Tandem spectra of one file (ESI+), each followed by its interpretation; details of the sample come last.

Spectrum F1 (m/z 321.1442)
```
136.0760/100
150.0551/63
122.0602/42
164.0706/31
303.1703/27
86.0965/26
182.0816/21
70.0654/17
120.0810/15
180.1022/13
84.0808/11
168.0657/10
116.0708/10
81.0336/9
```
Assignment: Tentative composition C16H21N2O5+. This spectrum alone may not be enough to confirm it. Retention 2.6 min.
Peak formulas, by exact mass: 70.0654 C4H8N+; 81.0336 C5H5O+; 84.0808 C5H10N+; 86.0965 C5H12N+; 116.0708 C5H10NO2+; 120.0810 C8H10N+; 122.0602 C7H8NO+ loss of C9H13NO4; 136.0760 C8H10NO+ loss of C8H11NO4; 150.0551 C8H8NO2+ loss of C8H13NO3; 164.0706 C9H10NO2+ loss of C7H11NO3; 168.0657 C8H10NO3+ loss of C8H11NO2; 180.1022 C10H14NO2+ loss of C6H7NO3; 182.0816 C9H12NO3+ loss of C7H9NO2

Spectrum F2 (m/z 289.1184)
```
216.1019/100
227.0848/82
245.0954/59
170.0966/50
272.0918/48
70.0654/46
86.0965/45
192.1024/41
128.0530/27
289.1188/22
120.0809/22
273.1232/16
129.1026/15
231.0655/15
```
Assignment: [M+H]+ of C15H16N2O4; a weak lead is O=C(O)CCC1NC(C(=O)O)Cc2c1[nH]c1ccccc21 or something close to it. Class: Harmala alkaloids. Retention 2.4 min.
Possible structures for C15H16N2O4 [M+H]+ (probability): O=C(O)CCC1NC(C(=O)O)Cc2c1[nH]c1ccccc21 (29%); O=C(O)CCC1(C(=O)O)NCCc2c1[nH]c1ccccc21 (5%); not listed (66%)
Peak formulas, by exact mass: 70.0654 C4H8N+; 86.0965 C5H12N+; 120.0809 C8H10N+ loss of C7H7NO4; 170.0966 C12H12N+ loss of C3H5NO4; 192.1024 C11H14NO2+ loss of C4H3NO2; 216.1019 C13H14NO2+ loss of C2H3NO2; 231.0655 C13H11O4+ loss of C2H6N2; 272.0918 C15H14NO4+ loss of NH3; 289.1188 C15H17N2O4+ (precursor)

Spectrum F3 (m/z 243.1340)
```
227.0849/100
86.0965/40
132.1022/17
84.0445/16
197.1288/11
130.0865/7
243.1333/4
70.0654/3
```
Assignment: Tentative composition C11H19N2O4+. Possibly formed in the source. Some main peaks are unassigned, so the spectrum may be mixed. Retention 2.4 min.

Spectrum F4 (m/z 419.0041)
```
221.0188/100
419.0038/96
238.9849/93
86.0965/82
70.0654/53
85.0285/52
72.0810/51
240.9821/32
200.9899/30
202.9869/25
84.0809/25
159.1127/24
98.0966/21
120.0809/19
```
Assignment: Low-mass fragments fit 159.1127 C7H15N2O2+, 120.0809 C8H10N+, 98.0966 C6H12N+, 86.0965 C5H12N+, 85.0285 C4H5O2+, 84.0809 C5H10N+, 72.0810 C4H10N+, 70.0654 C4H8N+. Retention 2.4 min.

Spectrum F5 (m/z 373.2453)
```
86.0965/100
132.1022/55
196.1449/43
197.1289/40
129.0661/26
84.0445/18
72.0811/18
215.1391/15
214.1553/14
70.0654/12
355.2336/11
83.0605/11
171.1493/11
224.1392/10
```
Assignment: [M+H]+ of C17H32N4O5; a weak lead is Gln-Leu-Ile, CCC(C)C(NC(=O)C(CC(C)C)NC(=O)C(N)CCC(N)=O)C(=O)O or something close to it. Retention 2.4 min.
Possible structures for C17H32N4O5 [M+H]+ (probability): Gln-Ile-Leu, CCC(C)C(NC(=O)C(N)CCC(N)=O)C(=O)NC(CC(C)C)C(=O)O (8%); Gln-Leu-Ile, CCC(C)C(NC(=O)C(CC(C)C)NC(=O)C(N)CCC(N)=O)C(=O)O (5%); Gln-Leu-Leu, CC(C)CC(NC(=O)C(CC(C)C)NC(=O)C(N)CCC(N)=O)C(=O)O (5%); not listed (82%)
Peak formulas, by exact mass: 70.0654 C4H8N+; 72.0811 C4H10N+; 83.0605 C4H7N2+; 84.0445 C4H6NO+; 86.0965 C5H12N+; 129.0661 C5H9N2O2+; 132.1022 C6H14NO2+; 171.1493 C9H19N2O+; 196.1449 C10H18N3O+ loss of C7H15NO4; 197.1289 C10H17N2O2+ loss of C7H16N2O3; 214.1553 C10H20N3O2+ loss of C7H13NO3; 215.1391 C10H19N2O3+ loss of C7H14N2O2; 224.1392 C11H18N3O2+ loss of C6H15NO3; 355.2336 C17H31N4O4+ loss of H2O

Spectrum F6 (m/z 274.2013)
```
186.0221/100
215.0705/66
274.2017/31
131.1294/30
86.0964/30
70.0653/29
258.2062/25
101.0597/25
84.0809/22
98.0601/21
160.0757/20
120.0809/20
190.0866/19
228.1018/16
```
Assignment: Tentative composition C14H28NO4+. A better scan would help confirm this. Retention 2.5 min.

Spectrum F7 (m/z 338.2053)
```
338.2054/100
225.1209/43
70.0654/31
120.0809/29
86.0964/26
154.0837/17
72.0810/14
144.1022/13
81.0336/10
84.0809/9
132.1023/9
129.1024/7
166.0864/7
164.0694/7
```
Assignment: Ion C15H29N3NaO4+, likely [M+Na]+ of C15H29N3O4; structure open. Retention 2.5 min.
Peak formulas, by exact mass: 70.0654 C4H8N+; 72.0810 C4H10N+; 81.0336 C5H5O+; 84.0809 C5H10N+; 86.0964 C5H12N+; 120.0809 C8H10N+; 129.1024 C6H13N2O+; 132.1023 C6H14NO2+; 144.1022 C7H14NO2+ loss of C8H15N2NaO2; 154.0837 C6H13NNaO2+ loss of C9H16N2O2; 166.0864 C9H12NO2+ loss of C6H17N2NaO2; 225.1209 C9H18N2NaO3+ loss of C6H11NO; 338.2054 C15H29N3NaO4+ (precursor)

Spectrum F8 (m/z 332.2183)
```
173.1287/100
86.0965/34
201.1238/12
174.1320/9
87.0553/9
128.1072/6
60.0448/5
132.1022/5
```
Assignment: [M+H]+ of C15H29N3O5; a weak lead is Ser-Ile-Leu, CCC(C)C(NC(=O)C(N)CO)C(=O)NC(CC(C)C)C(=O)O or something close to it. Class: Carboxylic acids and derivatives. Retention 2.5 min.
Possible structures for C15H29N3O5 [M+H]+ (probability): Ser-Ile-Ile, CCC(C)C(NC(=O)C(NC(=O)C(N)CO)C(C)CC)C(=O)O (16%); Ser-Ile-Leu, CCC(C)C(NC(=O)C(N)CO)C(=O)NC(CC(C)C)C(=O)O (10%); Ser-Leu-Leu, CC(C)CC(NC(=O)C(CC(C)C)NC(=O)C(N)CO)C(=O)O (4%); Ser-Leu-Ile, CCC(C)C(NC(=O)C(CC(C)C)NC(=O)C(N)CO)C(=O)O (4%); not listed (66%)
Peak formulas, by exact mass: 60.0448 C2H6NO+; 86.0965 C5H12N+; 87.0553 C3H7N2O+; 128.1072 C7H14NO+; 132.1022 C6H14NO2+; 173.1287 C8H17N2O2+ loss of C7H13NO3; 201.1238 C9H17N2O3+ loss of C6H13NO2

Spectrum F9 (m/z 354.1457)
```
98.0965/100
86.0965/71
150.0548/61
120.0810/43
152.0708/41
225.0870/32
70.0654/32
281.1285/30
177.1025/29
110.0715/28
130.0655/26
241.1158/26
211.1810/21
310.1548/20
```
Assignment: Ion C19H20N3O4+, likely [M+H]+ of C19H19N3O4; structure open. A better scan would help confirm this. Retention 2.5 min.
Possible structures for C19H19N3O4 [M+H]+ (probability): Cc1ncc(CO)c(C2NC(C(=O)O)Cc3c2[nH]c2ccccc32)c1O (33%); Cc1ncc(CO)c(C=NC(Cc2c[nH]c3ccccc23)C(=O)O)c1O (7%); not listed (60%)
Peak formulas, by exact mass: 70.0654 C4H8N+; 86.0965 C5H12N+; 98.0965 C6H12N+; 110.0715 C5H8N3+; 120.0810 C8H10N+; 130.0655 C9H8N+; 150.0548 C8H8NO2+; 152.0708 C8H10NO2+; 177.1025 C10H13N2O+ loss of C9H7NO3; 225.0870 C10H13N2O4+ loss of C9H7N; 281.1285 C17H17N2O2+ loss of C2H3NO2; 310.1548 C18H20N3O2+ loss of CO2

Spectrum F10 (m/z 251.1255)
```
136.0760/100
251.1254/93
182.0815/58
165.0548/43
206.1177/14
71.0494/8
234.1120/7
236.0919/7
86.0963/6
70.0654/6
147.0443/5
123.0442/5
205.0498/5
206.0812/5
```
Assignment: Low-mass fragments fit 86.0963 C5H12N+, 71.0494 C4H7O+, 70.0654 C4H8N+. Retention 2.5 min.

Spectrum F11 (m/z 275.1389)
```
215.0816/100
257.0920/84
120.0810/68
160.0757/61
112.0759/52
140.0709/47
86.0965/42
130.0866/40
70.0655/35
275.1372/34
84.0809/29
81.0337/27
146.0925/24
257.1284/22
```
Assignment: Ion C15H19N2O3+, likely [M+H]+ of C15H18N2O3; structure open. Retention 2.5 min.
Peak formulas, by exact mass: 70.0655 C4H8N+; 81.0337 C5H5O+ loss of C10H14N2O2; 84.0809 C5H10N+ loss of C10H9NO3; 86.0965 C5H12N+ loss of C10H7NO3; 112.0759 C6H10NO+ loss of C9H9NO2; 120.0810 C8H10N+ loss of C7H9NO3; 130.0866 C6H12NO2+ loss of C9H7NO; 140.0709 C7H10NO2+ loss of C8H9NO; 160.0757 C10H10NO+ loss of C5H9NO2; 215.0816 C12H11N2O2+ loss of C3H8O; 257.1284 C15H17N2O2+ loss of H2O; 275.1372 C15H19N2O3+ (precursor)

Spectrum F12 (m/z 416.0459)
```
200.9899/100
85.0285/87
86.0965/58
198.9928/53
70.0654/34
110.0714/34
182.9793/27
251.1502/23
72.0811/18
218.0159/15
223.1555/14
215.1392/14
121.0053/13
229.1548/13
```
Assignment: Low-mass fragments fit 110.0714 C5H8N3+, 86.0965 C5H12N+, 85.0285 C4H5O2+, 72.0811 C4H10N+, 70.0654 C4H8N+. Retention 2.4 min.

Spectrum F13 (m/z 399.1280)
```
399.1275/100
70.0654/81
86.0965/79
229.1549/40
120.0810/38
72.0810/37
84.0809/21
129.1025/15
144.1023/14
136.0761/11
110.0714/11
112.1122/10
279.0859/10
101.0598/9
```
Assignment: Tentatively Riboflavin, Cc1cc2nc3c(=O)[nH]c(=O)nc-3n(CC(O)C(O)C(O)CO)c2cc1C (C17H20N4O6, [M+Na]+). Class: Pteridines and derivatives. Another ion of the same compound would help confirm this. Retention 2.4 min.
Peak formulas, by exact mass: 70.0654 C4H8N+; 72.0810 C4H10N+; 84.0809 C5H10N+; 86.0965 C5H12N+; 101.0598 C5H9O2+; 110.0714 C5H8N3+; 112.1122 C7H14N+; 120.0810 C8H10N+; 129.1025 C6H13N2O+; 136.0761 C8H10NO+; 144.1023 C7H14NO2+; 399.1275 C17H20N4NaO6+ (precursor)

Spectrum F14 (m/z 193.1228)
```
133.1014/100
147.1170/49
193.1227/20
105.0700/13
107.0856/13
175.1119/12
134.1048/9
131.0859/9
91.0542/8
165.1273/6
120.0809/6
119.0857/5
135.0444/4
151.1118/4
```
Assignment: [M+H-H2O]+ of C12H18O3, probably Jasmonic acid, CCC=CCC1C(=O)CCC1CC(=O)O. Retention 2.5 min.
Possible structures for C12H18O3 [M+H-H2O]+ (probability): Jasmonic acid, CCC=CCC1C(=O)CCC1CC(=O)O (75%); not listed (25%)
Peak formulas, by exact mass: 91.0542 C7H7+ loss of C5H10O2; 105.0700 C8H9+ loss of C4H8O2; 107.0856 C8H11+ loss of C4H6O2; 119.0857 C9H11+ loss of C3H6O2; 131.0859 C10H11+ loss of C2H6O2; 133.1014 C10H13+ loss of C2H4O2; 135.0444 C8H7O2+ loss of C4H10; 147.1170 C11H15+ loss of CH2O2; 151.1118 C10H15O+ loss of C2H2O; 165.1273 C11H17O+ loss of CO; 175.1119 C12H15O+ loss of H2O; 193.1227 C12H17O2+ (precursor)

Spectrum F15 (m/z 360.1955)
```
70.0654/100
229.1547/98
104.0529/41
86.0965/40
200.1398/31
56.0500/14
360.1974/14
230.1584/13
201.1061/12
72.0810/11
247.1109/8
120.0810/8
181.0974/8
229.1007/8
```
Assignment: Ion C16H30N3O4S+, likely [M+H]+ of C16H29N3O4S; structure open. Retention 2.4 min.
Possible structures for C16H29N3O4S [M+H]+ (probability): Met-Pro-Leu, CSCCC(N)C(=O)N1CCCC1C(=O)NC(CC(C)C)C(=O)O (20%); Met-Pro-Ile, CCC(C)C(NC(=O)C1CCCN1C(=O)C(N)CCSC)C(=O)O (17%); not listed (63%)
Peak formulas, by exact mass: 56.0500 C3H6N+; 70.0654 C4H8N+; 72.0810 C4H10N+; 86.0965 C5H12N+; 104.0529 C4H10NS+; 120.0810 C8H10N+; 181.0974 C9H13N2O2+ loss of C7H17NO2S; 200.1398 C9H18N3O2+ loss of C7H12O2S; 201.1061 C9H17N2OS+ loss of C7H13NO3; 229.1007 C10H17N2O2S+ loss of C6H13NO2; 229.1547 C11H21N2O3+ loss of C5H9NOS; 247.1109 C10H19N2O3S+ loss of C6H11NO; 360.1974 C16H30N3O4S+ (precursor)

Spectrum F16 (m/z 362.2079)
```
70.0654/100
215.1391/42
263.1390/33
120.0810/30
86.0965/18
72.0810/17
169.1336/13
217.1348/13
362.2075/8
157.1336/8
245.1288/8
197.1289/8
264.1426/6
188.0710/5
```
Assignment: Ion C19H28N3O4+, likely [M+H]+ of C19H27N3O4; structure open. Retention 2.5 min.
Possible structures for C19H27N3O4 [M+H]+ (probability): Pro-Phe-Val, CC(C)C(NC(=O)C(Cc1ccccc1)NC(=O)C1CCCN1)C(=O)O (9%); Phe-Pro-Val, CC(C)C(NC(=O)C1CCCN1C(=O)C(N)Cc1ccccc1)C(=O)O (3%); not listed (88%)
Peak formulas, by exact mass: 70.0654 C4H8N+; 72.0810 C4H10N+; 86.0965 C5H12N+; 120.0810 C8H10N+; 157.1336 C8H17N2O+; 169.1336 C9H17N2O+ loss of C10H11NO3; 188.0710 C11H10NO2+ loss of C8H18N2O2; 197.1289 C10H17N2O2+ loss of C9H11NO2; 215.1391 C10H19N2O3+ loss of C9H9NO; 217.1348 C13H17N2O+ loss of C6H11NO3; 245.1288 C14H17N2O2+ loss of C5H11NO2; 263.1390 C14H19N2O3+ loss of C5H9NO; 362.2075 C19H28N3O4+ (precursor)

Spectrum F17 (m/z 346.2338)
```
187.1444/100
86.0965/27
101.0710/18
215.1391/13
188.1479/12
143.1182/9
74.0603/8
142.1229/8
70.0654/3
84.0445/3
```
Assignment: [M+H]+ of C16H31N3O5; a weak lead is Thr-Leu-Ile, CCC(C)C(NC(=O)C(CC(C)C)NC(=O)C(N)C(C)O)C(=O)O or something close to it. Class: Polypeptides. Retention 2.5 min.
Possible structures for C16H31N3O5 [M+H]+ (probability): Thr-Ile-Ile, CCC(C)C(NC(=O)C(NC(=O)C(N)C(C)O)C(C)CC)C(=O)O (13%); Thr-Ile-Leu, CCC(C)C(NC(=O)C(N)C(C)O)C(=O)NC(CC(C)C)C(=O)O (7%); Thr-Leu-Ile, CCC(C)C(NC(=O)C(CC(C)C)NC(=O)C(N)C(C)O)C(=O)O (5%); not listed (75%)
Peak formulas, by exact mass: 74.0603 C3H8NO+; 86.0965 C5H12N+; 101.0710 C4H9N2O+; 142.1229 C8H16NO+; 143.1182 C7H15N2O+; 187.1444 C9H19N2O2+ loss of C7H13NO3; 215.1391 C10H19N2O3+ loss of C6H13NO2

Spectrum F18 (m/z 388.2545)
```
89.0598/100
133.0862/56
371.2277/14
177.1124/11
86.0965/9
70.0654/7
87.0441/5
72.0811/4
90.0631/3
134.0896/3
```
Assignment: [M+NH4]+ of C16H34O9, probably Octaethylene glycol, OCCOCCOCCOCCOCCOCCOCCOCCO. Class: Organooxygen compounds. Retention 2.4 min.
Possible structures for C16H34O9 [M+NH4]+ (probability): Octaethylene glycol, OCCOCCOCCOCCOCCOCCOCCOCCO (89%); not listed (11%)
Peak formulas, by exact mass: 87.0441 C4H7O2+; 89.0598 C4H9O2+ (*CCOCCO); 133.0862 C6H13O3+ (*CCOCCOCCO); 177.1124 C8H17O4+ (*CCOCCOCCOCCO); 371.2277 C16H35O9+ loss of NH3

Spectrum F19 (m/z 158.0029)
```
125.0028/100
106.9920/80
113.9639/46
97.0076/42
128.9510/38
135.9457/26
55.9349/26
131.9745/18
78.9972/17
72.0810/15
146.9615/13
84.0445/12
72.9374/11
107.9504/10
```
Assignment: Likely iron adduct ion: FeC5H10O2+. A better scan would help confirm this. Retention 2.5 min.

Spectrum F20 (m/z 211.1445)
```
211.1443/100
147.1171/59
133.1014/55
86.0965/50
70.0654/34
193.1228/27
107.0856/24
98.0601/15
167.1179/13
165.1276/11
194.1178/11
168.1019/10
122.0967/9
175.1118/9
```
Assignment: Tentative composition C11H19N2O2+. Retention 2.6 min.
Peak formulas, by exact mass: 70.0654 C4H8N+ loss of C7H11NO2; 86.0965 C5H12N+ loss of C6H7NO2; 98.0601 C5H8NO+ loss of C6H11NO; 107.0856 C8H11+ loss of C3H8N2O2; 122.0967 C8H12N+ loss of C3H7NO2; 133.1014 C10H13+ loss of CH6N2O2; 167.1179 C9H15N2O+ loss of C2H4O; 168.1019 C9H14NO2+ loss of C2H5N; 194.1178 C11H16NO2+ loss of NH3; 211.1443 C11H19N2O2+ (precursor)

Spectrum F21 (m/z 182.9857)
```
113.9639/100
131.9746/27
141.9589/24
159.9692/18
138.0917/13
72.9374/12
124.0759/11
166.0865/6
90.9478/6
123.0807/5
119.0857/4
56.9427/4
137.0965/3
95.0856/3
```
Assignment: Reads as inorganic or metal-containing ion. Retention 2.4 min.

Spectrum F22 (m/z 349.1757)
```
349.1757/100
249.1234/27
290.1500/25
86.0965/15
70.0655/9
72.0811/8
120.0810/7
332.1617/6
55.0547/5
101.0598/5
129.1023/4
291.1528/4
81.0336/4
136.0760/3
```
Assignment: Ion C18H25N2O5+, likely [M+H]+ of C18H24N2O5; structure open. A better scan would help confirm this. Retention 2.5 min.
Peak formulas, by exact mass: 55.0547 C4H7+; 70.0655 C4H8N+; 72.0811 C4H10N+; 81.0336 C5H5O+; 86.0965 C5H12N+; 101.0598 C5H9O2+; 120.0810 C8H10N+; 129.1023 C6H13N2O+; 136.0760 C8H10NO+; 249.1234 C13H17N2O3+ loss of C5H8O2; 349.1757 C18H25N2O5+ (precursor)

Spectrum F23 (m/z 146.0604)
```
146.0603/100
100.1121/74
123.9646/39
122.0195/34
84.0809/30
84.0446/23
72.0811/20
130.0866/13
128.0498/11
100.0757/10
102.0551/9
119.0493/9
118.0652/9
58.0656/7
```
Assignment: The ion is C9H8NO+. A better scan would help confirm this. Some main peaks are unassigned, so the spectrum may be mixed. Retention 2.4 min.

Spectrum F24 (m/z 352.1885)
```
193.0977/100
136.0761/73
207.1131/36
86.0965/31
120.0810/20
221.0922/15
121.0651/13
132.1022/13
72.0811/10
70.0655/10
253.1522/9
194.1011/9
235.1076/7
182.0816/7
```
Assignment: Tentative composition C17H26N3O5+. Retention 2.4 min.
Possible structures for C17H25N3O5 [M+H]+ (probability): Gly-Tyr-Ile, CCC(C)C(NC(=O)C(Cc1ccc(O)cc1)NC(=O)CN)C(=O)O (8%); Gly-Tyr-Leu, CC(C)CC(NC(=O)C(Cc1ccc(O)cc1)NC(=O)CN)C(=O)O (7%); not listed (85%)
Peak formulas, by exact mass: 70.0655 C4H8N+; 72.0811 C4H10N+; 86.0965 C5H12N+; 120.0810 C8H10N+; 121.0651 C8H9O+; 132.1022 C6H14NO2+; 136.0761 C8H10NO+; 182.0816 C9H12NO3+ loss of C8H14N2O2; 193.0977 C10H13N2O2+ loss of C7H13NO3; 207.1131 C11H15N2O2+ loss of C6H11NO3; 221.0922 C11H13N2O3+ loss of C6H13NO2; 235.1076 C12H15N2O3+ loss of C5H11NO2

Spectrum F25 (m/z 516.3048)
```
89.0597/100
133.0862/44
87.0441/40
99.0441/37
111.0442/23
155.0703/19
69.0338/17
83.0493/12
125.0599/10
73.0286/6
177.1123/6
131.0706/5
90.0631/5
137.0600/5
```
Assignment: Low-mass fragments fit 155.0703 C8H11O3+, 137.0600 C8H9O2+, 133.0862 C6H13O3+, 131.0706 C6H11O3+, 125.0599 C7H9O2+, 111.0442 C6H7O2+, 99.0441 C5H7O2+, 89.0597 C4H9O2+, 87.0441 C4H7O2+, 83.0493 C5H7O+, 73.0286 C3H5O2+, 69.0338 C4H5O+. Retention 2.5 min.

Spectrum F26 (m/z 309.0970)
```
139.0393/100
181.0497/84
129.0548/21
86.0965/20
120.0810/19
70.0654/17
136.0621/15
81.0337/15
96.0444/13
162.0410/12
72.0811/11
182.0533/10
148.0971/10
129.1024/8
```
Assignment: Low-mass fragments fit 162.0410 C6H4N5O+, 148.0971 C6H14NO3+, 139.0393 C7H7O3+, 136.0621 C5H6N5+, 129.1024 C6H13N2O+, 129.0548 C6H9O3+, 120.0810 C8H10N+, 96.0444 C5H6NO+, 86.0965 C5H12N+, 81.0337 C5H5O+, 72.0811 C4H10N+, 70.0654 C4H8N+. Retention 2.5 min.

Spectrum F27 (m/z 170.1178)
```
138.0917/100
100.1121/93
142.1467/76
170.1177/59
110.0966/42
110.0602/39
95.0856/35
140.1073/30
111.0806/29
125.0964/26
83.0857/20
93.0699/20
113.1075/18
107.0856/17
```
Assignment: Ion C9H16NO2+, likely [M+H]+ of C9H15NO2; structure open. Retention 2.5 min.
Peak formulas, by exact mass: 83.0857 C6H11+ loss of C3H5NO2; 93.0699 C7H9+ loss of C2H7NO2; 95.0856 C7H11+ loss of C2H5NO2; 100.1121 C6H14N+ loss of C3H2O2; 107.0856 C8H11+ loss of CH5NO2; 110.0602 C6H8NO+ loss of C3H8O; 110.0966 C7H12N+ loss of C2H4O2; 111.0806 C7H11O+ loss of C2H5NO; 125.0964 C8H13O+ loss of CH3NO; 138.0917 C8H12NO+ loss of CH4O; 140.1073 C8H14NO+ loss of CH2O; 170.1177 C9H16NO2+ (precursor)

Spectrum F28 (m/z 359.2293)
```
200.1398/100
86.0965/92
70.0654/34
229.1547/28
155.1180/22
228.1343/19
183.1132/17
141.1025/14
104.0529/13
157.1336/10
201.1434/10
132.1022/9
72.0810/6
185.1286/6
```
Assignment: [M+H]+ of C16H30N4O5; a weak lead is Asn-Leu-Ile, CCC(C)C(NC(=O)C(CC(C)C)NC(=O)C(N)CC(N)=O)C(=O)O or something close to it. Class: Polypeptides. Retention 2.5 min.
Peak formulas, by exact mass: 70.0654 C4H8N+; 72.0810 C4H10N+; 86.0965 C5H12N+; 132.1022 C6H14NO2+; 141.1025 C7H13N2O+; 155.1180 C8H15N2O+; 157.1336 C8H17N2O+; 183.1132 C9H15N2O2+ loss of C7H16N2O3; 185.1286 C9H17N2O2+ loss of C7H14N2O3; 200.1398 C9H18N3O2+ loss of C7H13NO3; 228.1343 C10H18N3O3+ loss of C6H13NO2; 229.1547 C11H21N2O3+ loss of C5H10N2O2

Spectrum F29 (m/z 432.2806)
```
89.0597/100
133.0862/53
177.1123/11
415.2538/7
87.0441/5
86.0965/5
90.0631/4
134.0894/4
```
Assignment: [M+NH4]+ of C18H38O10, probably Nonaethylene glycol, OCCOCCOCCOCCOCCOCCOCCOCCOCCO. Class: Organooxygen compounds. Retention 2.5 min.
Possible structures for C18H38O10 [M+NH4]+ (probability): Nonaethylene glycol, OCCOCCOCCOCCOCCOCCOCCOCCOCCO (87%); not listed (13%)
Peak formulas, by exact mass: 87.0441 C4H7O2+; 89.0597 C4H9O2+ (*CCOCCO); 133.0862 C6H13O3+ (*CCOCCOCCO); 177.1123 C8H17O4+ (*CCOCCOCCOCCO); 415.2538 C18H39O10+ loss of NH3

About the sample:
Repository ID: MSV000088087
